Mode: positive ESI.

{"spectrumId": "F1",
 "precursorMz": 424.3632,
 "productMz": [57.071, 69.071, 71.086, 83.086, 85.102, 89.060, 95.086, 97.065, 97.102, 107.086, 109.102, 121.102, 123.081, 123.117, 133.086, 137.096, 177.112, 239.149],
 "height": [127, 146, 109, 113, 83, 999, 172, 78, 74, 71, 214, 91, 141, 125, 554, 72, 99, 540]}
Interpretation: Likely Laureth-5, CCCCCCCCCCCCOCCOCCOCCOCCOCCO or a close isomer (C22H46O6, [M+NH4]+). Confidence 0.73. It comes off at 711 s.
Peak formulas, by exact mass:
- 57.071 C4H9+
- 69.071 C5H9+
- 71.086 C5H11+
- 83.086 C6H11+
- 85.102 C6H13+
- 95.086 C7H11+
- 97.065 C6H9O+
- 97.102 C7H13+
- 107.086 C8H11+
- 109.102 C8H13+
- 239.149 C10H23O6+
Possible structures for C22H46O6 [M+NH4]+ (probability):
- Laureth-5, CCCCCCCCCCCCOCCOCCOCCOCCOCCO (0.18)
- CCCCCCCCCCC(C)OCCOCCOCCOCCOCCO (0.08)
- CCCCCCCCCC(CC)OCCOCCOCCOCCOCCO (0.05)
- not listed (0.69)

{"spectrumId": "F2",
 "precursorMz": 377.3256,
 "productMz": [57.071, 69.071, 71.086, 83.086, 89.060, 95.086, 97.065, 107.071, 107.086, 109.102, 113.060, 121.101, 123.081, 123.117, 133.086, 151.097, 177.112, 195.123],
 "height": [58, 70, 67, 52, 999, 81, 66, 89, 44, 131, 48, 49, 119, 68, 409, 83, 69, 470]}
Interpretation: Tentatively 2-[2-[2-(2-tridecoxyethoxy)ethoxy]ethoxy]ethanol, CCCCCCCCCCCCCOCCOCCOCCOCCO or a related isomer (C21H44O5, [M+H]+). Likely class: Organooxygen compounds. Confidence 0.59. It comes off at 733 s.
Peak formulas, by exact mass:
- 57.071 C4H9+
- 69.071 C5H9+
- 71.086 C5H11+
- 83.086 C6H11+
- 95.086 C7H11+
- 97.065 C6H9O+
- 107.071 C4H11O3+
- 107.086 C8H11+
- 109.102 C8H13+
- 113.060 C6H9O2+
- 151.097 C6H15O4+
- 195.123 C8H19O5+
Possible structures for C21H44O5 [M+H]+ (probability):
- 2-[2-[2-(2-tridecoxyethoxy)ethoxy]ethoxy]ethanol, CCCCCCCCCCCCCOCCOCCOCCOCCO (0.59)
- not listed (0.41)

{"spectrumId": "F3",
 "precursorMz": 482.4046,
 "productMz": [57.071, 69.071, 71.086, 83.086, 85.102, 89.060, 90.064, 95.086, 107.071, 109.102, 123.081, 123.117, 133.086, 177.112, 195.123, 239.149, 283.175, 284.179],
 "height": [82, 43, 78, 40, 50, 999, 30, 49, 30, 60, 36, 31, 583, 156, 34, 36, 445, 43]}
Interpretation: Likely formula C25H52O7 ([M+NH4]+, ion C25H56NO7+). Likely class: Organooxygen compounds. Confidence 0.89. It comes off at 726 s.
Peak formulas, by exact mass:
- 57.071 C4H9+
- 69.071 C5H9+
- 71.086 C5H11+
- 85.102 C6H13+
- 95.086 C7H11+
- 109.102 C8H13+
- 283.175 C12H27O7+
Possible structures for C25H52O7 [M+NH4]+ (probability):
- CCCCCCCCCCCCCOCCOCCOCCOCCOCCOCCO (0.28)
- CCCCCCCCCCCC(C)OCCOCCOCCOCCOCCOCCO (in silico) (0.06)
- not listed (0.66)

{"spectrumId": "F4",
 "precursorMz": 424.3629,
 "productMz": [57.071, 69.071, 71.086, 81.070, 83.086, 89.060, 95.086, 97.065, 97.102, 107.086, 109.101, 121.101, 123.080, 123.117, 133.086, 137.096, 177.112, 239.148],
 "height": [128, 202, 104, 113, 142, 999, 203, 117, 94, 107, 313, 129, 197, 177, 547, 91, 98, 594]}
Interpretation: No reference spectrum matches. No confident formula. Low-mass fragments fit 109.101 C8H13+, 107.086 C8H11+, 97.102 C7H13+, 95.086 C7H11+, 89.060 C4H9O2+, 83.086 C6H11+, 81.070 C6H9+, 71.086 C5H11+, 69.071 C5H9+, 57.071 C4H9+. Commonly read as 89.060 (polyethylene glycol unit), though other structures fit. It comes off at 733 s.

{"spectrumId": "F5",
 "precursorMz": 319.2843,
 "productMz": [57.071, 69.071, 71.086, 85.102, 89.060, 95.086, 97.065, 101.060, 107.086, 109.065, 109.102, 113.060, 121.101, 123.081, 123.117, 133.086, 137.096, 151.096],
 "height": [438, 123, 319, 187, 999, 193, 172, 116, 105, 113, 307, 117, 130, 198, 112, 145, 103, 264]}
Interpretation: Likely formula C18H38O4 ([M+H]+, ion C18H39O4+). Confidence 0.82. It comes off at 721 s.
Peak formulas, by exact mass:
- 57.071 C4H9+
- 69.071 C5H9+
- 71.086 C5H11+
- 85.102 C6H13+
- 95.086 C7H11+
- 97.065 C6H9O+
- 101.060 C5H9O2+
- 107.086 C8H11+
- 109.065 C7H9O+
- 109.102 C8H13+
- 113.060 C6H9O2+
- 151.096 C6H15O4+
Possible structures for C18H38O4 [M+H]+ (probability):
- Triethylene Glycol Monododecyl Ether, CCCCCCCCCCCCOCCOCCOCCO (0.20)
- not listed (0.80)

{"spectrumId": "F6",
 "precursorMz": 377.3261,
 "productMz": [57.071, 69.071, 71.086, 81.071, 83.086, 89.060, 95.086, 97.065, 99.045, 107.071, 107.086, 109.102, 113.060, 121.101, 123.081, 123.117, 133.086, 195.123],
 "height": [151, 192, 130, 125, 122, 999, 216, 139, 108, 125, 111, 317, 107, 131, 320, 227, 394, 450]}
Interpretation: Tentatively 2-[2-[2-(2-tridecoxyethoxy)ethoxy]ethoxy]ethanol, CCCCCCCCCCCCCOCCOCCOCCOCCO or a related isomer (C21H44O5, [M+H]+). This scan alone may not settle the call. Confidence 0.52. It comes off at 712 s.
Peak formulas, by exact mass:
- 57.071 C4H9+
- 69.071 C5H9+
- 71.086 C5H11+
- 81.071 C6H9+
- 83.086 C6H11+
- 95.086 C7H11+
- 97.065 C6H9O+
- 99.045 C5H7O2+
- 107.071 C4H11O3+
- 107.086 C8H11+
- 109.102 C8H13+
- 113.060 C6H9O2+
- 195.123 C8H19O5+
Possible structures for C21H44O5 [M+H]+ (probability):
- 2-[2-[2-(2-tridecoxyethoxy)ethoxy]ethoxy]ethanol, CCCCCCCCCCCCCOCCOCCOCCOCCO (0.52)
- not listed (0.48)

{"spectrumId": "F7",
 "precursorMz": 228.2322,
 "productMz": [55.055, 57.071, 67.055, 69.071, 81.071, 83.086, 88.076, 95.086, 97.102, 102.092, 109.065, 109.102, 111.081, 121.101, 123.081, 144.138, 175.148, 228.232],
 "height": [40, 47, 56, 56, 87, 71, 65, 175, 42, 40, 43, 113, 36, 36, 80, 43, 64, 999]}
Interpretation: Best ion formula, uncertain: C14H30NO+. Confidence 0.87. It comes off at 719 s.
Peak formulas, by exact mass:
- 55.055 C4H7+
- 57.071 C4H9+
- 67.055 C5H7+
- 69.071 C5H9+
- 81.071 C6H9+
- 83.086 C6H11+
- 88.076 C4H10NO+
- 95.086 C7H11+
- 97.102 C7H13+
- 102.092 C5H12NO+
- 109.102 C8H13+
- 111.081 C7H11O+
- 144.138 C8H18NO+ (loss of C6H12)
- 228.232 precursor
Possible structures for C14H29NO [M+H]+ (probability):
- Tetradecanamide, CCCCCCCCCCCCCC(N)=O (0.07)
- not listed (0.93)

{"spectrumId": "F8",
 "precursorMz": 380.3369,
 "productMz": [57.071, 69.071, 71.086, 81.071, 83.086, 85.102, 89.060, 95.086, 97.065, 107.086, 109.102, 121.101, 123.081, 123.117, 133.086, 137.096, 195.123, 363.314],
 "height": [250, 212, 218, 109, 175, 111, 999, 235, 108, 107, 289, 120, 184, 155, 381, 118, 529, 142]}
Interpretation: Tentatively 3,6,9,12-Tetraoxatetracosan-1-ol, CCCCCCCCCCCCOCCOCCOCCOCCO or a related isomer (C20H42O5, [M+NH4]+). Likely class: Organooxygen compounds. Confidence 0.54. It comes off at 711 s.
Peak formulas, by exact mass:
- 57.071 C4H9+
- 69.071 C5H9+
- 71.086 C5H11+
- 81.071 C6H9+
- 83.086 C6H11+
- 85.102 C6H13+
- 95.086 C7H11+
- 97.065 C6H9O+
- 107.086 C8H11+
- 109.102 C8H13+
- 195.123 C8H19O5+
- 363.314 C20H43O5+ (loss of NH3)
Possible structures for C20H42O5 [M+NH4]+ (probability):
- 3,6,9,12-Tetraoxatetracosan-1-ol, CCCCCCCCCCCCOCCOCCOCCOCCO (0.54)
- not listed (0.46)

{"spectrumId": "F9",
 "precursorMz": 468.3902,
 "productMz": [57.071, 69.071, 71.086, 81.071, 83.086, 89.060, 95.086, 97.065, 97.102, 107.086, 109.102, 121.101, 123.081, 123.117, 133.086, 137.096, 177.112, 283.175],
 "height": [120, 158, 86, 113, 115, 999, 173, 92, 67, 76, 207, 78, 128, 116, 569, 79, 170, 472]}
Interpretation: Likely formula C24H50O7 ([M+NH4]+, ion C24H54NO7+). Confidence 0.71. It comes off at 721 s.
Peak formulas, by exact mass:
- 57.071 C4H9+
- 69.071 C5H9+
- 71.086 C5H11+
- 81.071 C6H9+
- 83.086 C6H11+
- 95.086 C7H11+
- 97.065 C6H9O+
- 97.102 C7H13+
- 107.086 C8H11+
- 109.102 C8H13+
- 283.175 C12H27O7+
Possible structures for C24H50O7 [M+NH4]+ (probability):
- Hexaethylene glycol monododecyl ether, CCCCCCCCCCCCOCCOCCOCCOCCOCCOCCO (0.30)
- not listed (0.70)

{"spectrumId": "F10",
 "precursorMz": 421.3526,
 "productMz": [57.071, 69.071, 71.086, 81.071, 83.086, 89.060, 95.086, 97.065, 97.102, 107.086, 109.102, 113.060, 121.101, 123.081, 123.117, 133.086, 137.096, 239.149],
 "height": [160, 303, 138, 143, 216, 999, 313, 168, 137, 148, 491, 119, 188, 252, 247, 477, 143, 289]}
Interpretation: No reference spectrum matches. Candidate ion formulas, none certain: C23H49O6+, score 0.51. Top candidate: [M+H]+ of C23H48O6. If C23H49O6+: main product ions: 239.149 C10H23O6+, 113.060 C6H9O2+, 109.102 C8H13+, 107.086 C8H11+, 97.102 C7H13+, 97.065 C6H9O+, 95.086 C7H11+, 83.086 C6H11+, 81.071 C6H9+, 71.086 C5H11+, 69.071 C5H9+, 57.071 C4H9+. It comes off at 709 s.

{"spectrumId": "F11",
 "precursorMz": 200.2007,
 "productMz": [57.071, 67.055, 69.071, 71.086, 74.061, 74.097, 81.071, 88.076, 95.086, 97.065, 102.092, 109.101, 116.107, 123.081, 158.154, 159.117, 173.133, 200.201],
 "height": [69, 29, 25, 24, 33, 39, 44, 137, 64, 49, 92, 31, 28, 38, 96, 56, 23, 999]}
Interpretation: Likely formula C12H25NO ([M+H]+, ion C12H26NO+). Confidence 0.79. It comes off at 734 s.
Peak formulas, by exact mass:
- 57.071 C4H9+
- 67.055 C5H7+
- 69.071 C5H9+
- 71.086 C5H11+
- 74.061 C3H8NO+
- 74.097 C4H12N+
- 81.071 C6H9+
- 88.076 C4H10NO+
- 95.086 C7H11+
- 97.065 C6H9O+
- 102.092 C5H12NO+ (loss of C7H14)
- 109.101 C8H13+ (loss of C4H13NO)
- 116.107 C6H14NO+ (loss of C6H12)
- 158.154 C9H20NO+ (loss of C3H6)
- 200.201 precursor

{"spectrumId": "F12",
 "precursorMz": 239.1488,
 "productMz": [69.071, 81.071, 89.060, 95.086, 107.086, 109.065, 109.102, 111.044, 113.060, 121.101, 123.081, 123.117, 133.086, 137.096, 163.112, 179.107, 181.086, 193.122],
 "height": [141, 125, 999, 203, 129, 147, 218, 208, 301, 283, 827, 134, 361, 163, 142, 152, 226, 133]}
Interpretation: [M+H]+ of C10H22O6; best candidate, uncertain: pentaethylene glycol, OCCOCCOCCOCCOCCO. Confidence 0.57. It comes off at 707 s.
Peak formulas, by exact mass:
- 69.071 C5H9+
- 81.071 C6H9+
- 89.060 C4H9O2+
- 95.086 C7H11+
- 107.086 C8H11+
- 109.065 C7H9O+
- 109.102 C8H13+
- 111.044 C6H7O2+
- 113.060 C6H9O2+
Possible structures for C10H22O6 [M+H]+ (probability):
- pentaethylene glycol, OCCOCCOCCOCCOCCO (0.57)
- not listed (0.43)

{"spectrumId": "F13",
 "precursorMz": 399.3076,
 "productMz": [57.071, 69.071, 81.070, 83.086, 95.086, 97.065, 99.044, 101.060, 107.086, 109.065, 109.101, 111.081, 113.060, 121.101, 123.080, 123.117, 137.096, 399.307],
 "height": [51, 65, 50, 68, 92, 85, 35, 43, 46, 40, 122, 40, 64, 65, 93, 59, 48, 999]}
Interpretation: Likely formula C21H44O5 ([M+Na]+, ion C21H44NaO5+). This ion alone may not settle the call. Confidence 0.84. It comes off at 725 s.
Peak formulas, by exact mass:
- 57.071 C4H9+
- 69.071 C5H9+
- 81.070 C6H9+
- 83.086 C6H11+
- 95.086 C7H11+
- 97.065 C6H9O+
- 99.044 C5H7O2+
- 101.060 C5H9O2+
- 107.086 C8H11+
- 109.065 C7H9O+
- 109.101 C8H13+
- 111.081 C7H11O+
- 113.060 C6H9O2+
- 399.307 precursor

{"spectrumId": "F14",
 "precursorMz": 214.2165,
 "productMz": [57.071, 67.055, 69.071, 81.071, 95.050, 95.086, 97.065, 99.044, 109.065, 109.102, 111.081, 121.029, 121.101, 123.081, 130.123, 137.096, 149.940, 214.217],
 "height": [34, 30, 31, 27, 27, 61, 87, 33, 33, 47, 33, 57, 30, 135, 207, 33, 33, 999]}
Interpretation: Likely formula C13H27NO ([M+H]+, ion C13H28NO+). Confidence 0.74. It comes off at 713 s.
Peak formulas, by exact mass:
- 57.071 C4H9+
- 67.055 C5H7+
- 69.071 C5H9+
- 81.071 C6H9+
- 95.086 C7H11+
- 97.065 C6H9O+
- 109.102 C8H13+
- 111.081 C7H11O+
- 130.123 C7H16NO+ (loss of C6H12)
- 214.217 precursor

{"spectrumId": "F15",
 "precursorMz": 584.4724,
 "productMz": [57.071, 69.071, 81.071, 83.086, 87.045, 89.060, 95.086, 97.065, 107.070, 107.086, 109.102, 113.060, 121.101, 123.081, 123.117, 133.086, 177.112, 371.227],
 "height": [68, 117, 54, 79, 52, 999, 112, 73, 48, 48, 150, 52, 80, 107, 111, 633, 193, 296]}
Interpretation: Best ion formula, uncertain: C30H66NO9+. Confidence 0.66. It comes off at 706 s.
Peak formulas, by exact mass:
- 57.071 C4H9+
- 69.071 C5H9+
- 81.071 C6H9+
- 83.086 C6H11+
- 87.045 C4H7O2+
- 89.060 C4H9O2+
- 95.086 C7H11+
- 97.065 C6H9O+
- 107.070 C4H11O3+
- 107.086 C8H11+
- 109.102 C8H13+
- 113.060 C6H9O2+
- 177.112 C8H17O4+
- 371.227 C16H35O9+
Possible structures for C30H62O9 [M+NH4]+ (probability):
- CCCCCCCCCCCCCCOCCOCCOCCOCCOCCOCCOCCOCCO (0.38)
- not listed (0.62)

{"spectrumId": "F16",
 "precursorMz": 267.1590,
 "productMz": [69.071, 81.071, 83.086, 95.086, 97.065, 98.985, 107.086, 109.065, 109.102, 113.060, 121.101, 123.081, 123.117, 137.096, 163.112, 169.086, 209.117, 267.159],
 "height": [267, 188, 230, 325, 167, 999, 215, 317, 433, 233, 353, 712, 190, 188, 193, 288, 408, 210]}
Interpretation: Ion formula C15H23O4+; adduct and structure open. Confidence 0.99. It comes off at 728 s.
Peak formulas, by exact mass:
- 69.071 C5H9+
- 81.071 C6H9+
- 83.086 C6H11+
- 95.086 C7H11+
- 97.065 C6H9O+
- 107.086 C8H11+
- 109.065 C7H9O+
- 109.102 C8H13+
- 113.060 C6H9O2+
- 163.112 C11H15O+
- 169.086 C9H13O3+ (loss of C6H10O)
- 209.117 C12H17O3+ (loss of C3H6O)
- 267.159 precursor

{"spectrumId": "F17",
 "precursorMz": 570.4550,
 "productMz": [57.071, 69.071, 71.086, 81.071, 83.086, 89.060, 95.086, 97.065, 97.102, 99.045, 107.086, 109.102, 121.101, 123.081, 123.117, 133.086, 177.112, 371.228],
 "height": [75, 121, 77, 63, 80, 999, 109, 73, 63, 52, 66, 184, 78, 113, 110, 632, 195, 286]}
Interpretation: Likely formula C29H60O9 ([M+NH4]+, ion C29H64NO9+). This scan alone may not settle the call. Confidence 0.76. It comes off at 734 s.
Peak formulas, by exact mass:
- 57.071 C4H9+
- 69.071 C5H9+
- 71.086 C5H11+
- 81.071 C6H9+
- 83.086 C6H11+
- 89.060 C4H9O2+
- 95.086 C7H11+
- 97.065 C6H9O+
- 97.102 C7H13+
- 99.045 C5H7O2+
- 107.086 C8H11+
- 109.102 C8H13+
- 177.112 C8H17O4+
- 371.228 C16H35O9+
Possible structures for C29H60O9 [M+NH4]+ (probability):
- CCCCCCCCCCCC(C)OCCOCCOCCOCCOCCOCCOCCOCCO (0.19)
- CCCCCCCCCCCCCOCCOCCOCCOCCOCCOCCOCCOCCO (0.10)
- CCCCCCCCCCC(CC)OCCOCCOCCOCCOCCOCCOCCOCCO (in silico) (0.03)
- not listed (0.68)

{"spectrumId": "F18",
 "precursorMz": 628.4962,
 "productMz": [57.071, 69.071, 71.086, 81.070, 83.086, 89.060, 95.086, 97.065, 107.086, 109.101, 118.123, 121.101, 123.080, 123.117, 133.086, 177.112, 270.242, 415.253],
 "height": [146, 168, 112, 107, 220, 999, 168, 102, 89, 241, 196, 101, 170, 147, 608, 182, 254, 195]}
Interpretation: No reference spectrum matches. No confident formula. Low-mass fragments fit 118.123 C6H16NO+, 109.101 C8H13+, 107.086 C8H11+, 95.086 C7H11+, 89.060 C4H9O2+, 83.086 C6H11+, 81.070 C6H9+, 71.086 C5H11+, 69.071 C5H9+, 57.071 C4H9+. Commonly read as 89.060 (polyethylene glycol unit), though other structures fit. It comes off at 725 s.

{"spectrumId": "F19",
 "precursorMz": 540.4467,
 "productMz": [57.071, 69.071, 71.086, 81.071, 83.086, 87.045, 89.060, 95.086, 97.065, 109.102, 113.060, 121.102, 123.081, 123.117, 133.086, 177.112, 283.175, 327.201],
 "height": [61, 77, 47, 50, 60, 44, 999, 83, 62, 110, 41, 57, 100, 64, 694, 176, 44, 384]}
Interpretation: Tentatively CCCCCCCCCCCCCCOCCOCCOCCOCCOCCOCCOCCO or a related isomer (C28H58O8, [M+NH4]+). Confidence 0.57. It comes off at 713 s.
Peak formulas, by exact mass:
- 57.071 C4H9+
- 69.071 C5H9+
- 71.086 C5H11+
- 81.071 C6H9+
- 83.086 C6H11+
- 87.045 C4H7O2+
- 95.086 C7H11+
- 97.065 C6H9O+
- 109.102 C8H13+
- 113.060 C6H9O2+
- 283.175 C12H27O7+
- 327.201 C14H31O8+
Possible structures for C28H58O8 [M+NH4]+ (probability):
- CCCCCCCCCCCCCCOCCOCCOCCOCCOCCOCCOCCO (0.57)
- not listed (0.43)

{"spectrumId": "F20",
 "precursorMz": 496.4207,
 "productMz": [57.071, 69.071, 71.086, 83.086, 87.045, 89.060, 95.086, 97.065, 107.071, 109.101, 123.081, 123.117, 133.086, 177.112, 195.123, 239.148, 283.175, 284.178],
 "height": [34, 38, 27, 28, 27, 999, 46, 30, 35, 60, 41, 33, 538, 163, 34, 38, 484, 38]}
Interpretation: Likely formula C26H54O7 ([M+NH4]+, ion C26H58NO7+). Confidence 0.89. It comes off at 724 s.
Peak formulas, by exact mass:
- 95.086 C7H11+
- 109.101 C8H13+
- 283.175 C12H27O7+
Possible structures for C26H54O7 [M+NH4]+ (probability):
- 3,6,9,12,15,18-Hexaoxadotriacontan-1-ol, CCCCCCCCCCCCCCOCCOCCOCCOCCOCCOCCO (0.30)
- CCCCCCCCCCCCC(C)OCCOCCOCCOCCOCCOCCO (in silico) (0.07)
- not listed (0.63)

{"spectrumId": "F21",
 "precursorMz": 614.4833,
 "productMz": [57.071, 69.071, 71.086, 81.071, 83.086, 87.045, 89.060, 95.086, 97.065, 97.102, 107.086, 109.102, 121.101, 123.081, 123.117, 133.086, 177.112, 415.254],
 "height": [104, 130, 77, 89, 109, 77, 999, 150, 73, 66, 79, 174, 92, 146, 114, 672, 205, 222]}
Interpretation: Likely formula C31H64O10 ([M+NH4]+, ion C31H68NO10+). Likely class: Organooxygen compounds. Confidence 0.75. It comes off at 708 s.
Peak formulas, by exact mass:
- 57.071 C4H9+
- 69.071 C5H9+
- 71.086 C5H11+
- 81.071 C6H9+
- 83.086 C6H11+
- 87.045 C4H7O2+
- 89.060 C4H9O2+
- 95.086 C7H11+
- 97.065 C6H9O+
- 97.102 C7H13+
- 107.086 C8H11+
- 109.102 C8H13+
- 177.112 C8H17O4+
- 415.254 C18H39O10+
Possible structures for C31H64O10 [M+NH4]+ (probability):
- CCCCCCCCCCCCCOCCOCCOCCOCCOCCOCCOCCOCCOCCO (0.29)
- CCCCCCCCCCC(C)COCCOCCOCCOCCOCCOCCOCCOCCOCCO (0.03)
- not listed (0.68)

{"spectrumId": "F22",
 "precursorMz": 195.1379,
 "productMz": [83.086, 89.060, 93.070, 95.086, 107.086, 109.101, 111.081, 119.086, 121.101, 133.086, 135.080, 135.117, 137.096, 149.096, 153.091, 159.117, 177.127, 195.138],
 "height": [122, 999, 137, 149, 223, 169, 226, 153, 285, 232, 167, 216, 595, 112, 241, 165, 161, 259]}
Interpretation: Likely formula C12H18O2 ([M+H]+, ion C12H19O2+). Confidence 0.85. It comes off at 724 s.
Peak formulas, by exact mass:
- 83.086 C6H11+
- 93.070 C7H9+
- 95.086 C7H11+
- 107.086 C8H11+ (loss of C4H8O2)
- 109.101 C8H13+ (loss of C4H6O2)
- 111.081 C7H11O+ (loss of C5H8O)
- 119.086 C9H11+ (loss of C3H8O2)
- 135.080 C9H11O+ (loss of C3H8O)
- 149.096 C10H13O+ (loss of C2H6O)
- 153.091 C9H13O2+ (loss of C3H6)
- 159.117 C12H15+ (loss of 2 H2O)
- 177.127 C12H17O+ (loss of H2O)
- 195.138 precursor

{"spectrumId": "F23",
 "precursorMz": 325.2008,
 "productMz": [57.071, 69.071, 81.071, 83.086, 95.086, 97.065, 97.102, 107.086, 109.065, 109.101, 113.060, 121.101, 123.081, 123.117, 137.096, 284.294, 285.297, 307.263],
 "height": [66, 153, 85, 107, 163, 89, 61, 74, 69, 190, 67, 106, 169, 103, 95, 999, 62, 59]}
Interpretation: Best ion formula, uncertain: C18H29O5+. The call may need more than this one scan. Some main peaks are unassigned, so the spectrum may be mixed. It comes off at 727 s.

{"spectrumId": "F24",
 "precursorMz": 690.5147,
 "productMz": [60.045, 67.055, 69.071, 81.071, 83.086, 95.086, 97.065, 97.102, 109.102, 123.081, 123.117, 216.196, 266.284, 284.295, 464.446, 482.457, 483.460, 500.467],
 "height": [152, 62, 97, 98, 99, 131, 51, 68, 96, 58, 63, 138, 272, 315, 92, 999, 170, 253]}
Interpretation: Probably HexCer 31:1;O4, C37H71NO10, as [M+H]+. Confidence 0.78. It comes off at 735 s.
Peak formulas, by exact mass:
- 60.045 C2H6NO+
- 67.055 C5H7+
- 69.071 C5H9+
- 81.071 C6H9+
- 83.086 C6H11+
- 95.086 C7H11+
- 97.065 C6H9O+
- 97.102 C7H13+
- 109.102 C8H13+
- 216.196 C12H26NO2+
- 266.284 C18H36N+
- 284.295 C18H38NO+
- 464.446 C30H58NO2+
- 482.457 C30H60NO3+
- 500.467 C30H62NO4+

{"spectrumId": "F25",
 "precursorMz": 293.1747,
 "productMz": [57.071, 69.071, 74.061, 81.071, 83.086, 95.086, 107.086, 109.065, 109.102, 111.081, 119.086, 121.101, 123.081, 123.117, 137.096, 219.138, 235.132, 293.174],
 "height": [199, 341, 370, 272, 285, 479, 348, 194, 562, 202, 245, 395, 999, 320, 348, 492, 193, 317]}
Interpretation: Likely formula C17H24O4 ([M+H]+, ion C17H25O4+). Confidence 0.87. It comes off at 730 s.
Peak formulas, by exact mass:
- 57.071 C4H9+
- 69.071 C5H9+
- 81.071 C6H9+
- 83.086 C6H11+
- 95.086 C7H11+
- 107.086 C8H11+
- 109.065 C7H9O+
- 109.102 C8H13+
- 111.081 C7H11O+
- 119.086 C9H11+
- 219.138 C14H19O2+ (loss of C3H6O2)
- 293.174 precursor

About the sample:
Source given for the study: environmental samples
Sample: material: algae extract; extract: PPL solid-phase extraction; method: laboratory 12
Dataset: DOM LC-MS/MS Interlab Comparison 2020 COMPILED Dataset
